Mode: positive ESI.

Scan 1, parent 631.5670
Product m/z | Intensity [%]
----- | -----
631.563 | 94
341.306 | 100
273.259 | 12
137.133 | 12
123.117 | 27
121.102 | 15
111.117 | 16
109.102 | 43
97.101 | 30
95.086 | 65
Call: Tentative formulas, best first: C41H75O4+ (100% of fragment height). Top candidate: [M+H]+ of C41H74O4. Under C41H75O4+: main product ions: 341.306 C21H41O3+, 273.259 C20H33+, 137.133 C10H17+, 123.117 C9H15+, 121.102 C9H13+, 111.117 C8H15+, 109.102 C8H13+, 97.101 C7H13+, 95.086 C7H11+. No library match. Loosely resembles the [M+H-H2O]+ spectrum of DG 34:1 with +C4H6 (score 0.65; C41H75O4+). RT = 1384 s

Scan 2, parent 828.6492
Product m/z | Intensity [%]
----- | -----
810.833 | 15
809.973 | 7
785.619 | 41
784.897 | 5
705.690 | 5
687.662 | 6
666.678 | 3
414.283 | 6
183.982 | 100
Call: Ion formula probably C47H91NO8P+. A better scan would help confirm this. Much of the strong signal is not assigned to this ion. RT = 1385 s

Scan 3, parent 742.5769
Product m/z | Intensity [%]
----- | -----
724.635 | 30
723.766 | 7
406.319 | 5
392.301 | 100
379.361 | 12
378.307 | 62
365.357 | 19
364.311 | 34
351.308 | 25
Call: Ion formula probably C42H81NO7P+. RT = 1386 s

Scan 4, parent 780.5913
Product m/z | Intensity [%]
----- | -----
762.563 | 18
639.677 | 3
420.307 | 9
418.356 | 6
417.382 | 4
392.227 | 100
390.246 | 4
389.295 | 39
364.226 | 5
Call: Ion formula probably C45H83NO7P+. RT = 1387 s.
Peaks: 364.226 C17H35NO5P+ | 389.295 C24H39NO3+• | 390.246 C26H32NO2+

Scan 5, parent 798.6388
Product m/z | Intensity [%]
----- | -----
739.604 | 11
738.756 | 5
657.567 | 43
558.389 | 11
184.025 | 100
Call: Ion formula probably C46H89NO7P+. A better scan would help confirm this. RT = 1388 s

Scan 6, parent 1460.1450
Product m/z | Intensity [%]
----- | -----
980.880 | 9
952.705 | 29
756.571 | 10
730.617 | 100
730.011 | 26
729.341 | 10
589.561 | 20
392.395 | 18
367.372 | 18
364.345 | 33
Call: Ion formula probably C82H161N2O14P2+. This ion alone may not settle the call. Much of the strong signal is not assigned to this ion. RT = 1391 s

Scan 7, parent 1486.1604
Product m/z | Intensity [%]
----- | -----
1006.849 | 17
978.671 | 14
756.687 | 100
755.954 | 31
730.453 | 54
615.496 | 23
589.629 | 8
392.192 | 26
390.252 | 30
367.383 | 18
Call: Ion formula probably C82H164N2NaO14P2+. This ion alone may not settle the call. Much of the strong signal is not assigned to this ion. RT = 1395 s

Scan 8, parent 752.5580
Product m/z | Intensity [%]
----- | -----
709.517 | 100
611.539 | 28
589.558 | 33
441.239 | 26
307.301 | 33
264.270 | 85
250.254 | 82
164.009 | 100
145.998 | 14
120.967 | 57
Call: Likely formula C41H80NO7P ([M+Na]+, ion C41H80NNaO7P+). A better scan would help confirm this. RT = 1396 s.
Peaks: 145.998 C2H6NNaO3P+ | 164.009 C2H8NNaO4P+ | 250.254 C17H32N+ | 264.270 C18H34N+ | 307.301 C21H39O+ | 441.239 C21H39NaO6P+ | 611.539 C39H72NaO3+ | 709.517 C39H75NaO7P+

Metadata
Organism or sample type: Homo sapiens
MS platform: LTQ Orbitrap Velos
Material: cells
Time: 24 h
Treatment: SARS-CoV-2 infection (USA-WA1/2020)
Strain: HEK293T-ACE2
Data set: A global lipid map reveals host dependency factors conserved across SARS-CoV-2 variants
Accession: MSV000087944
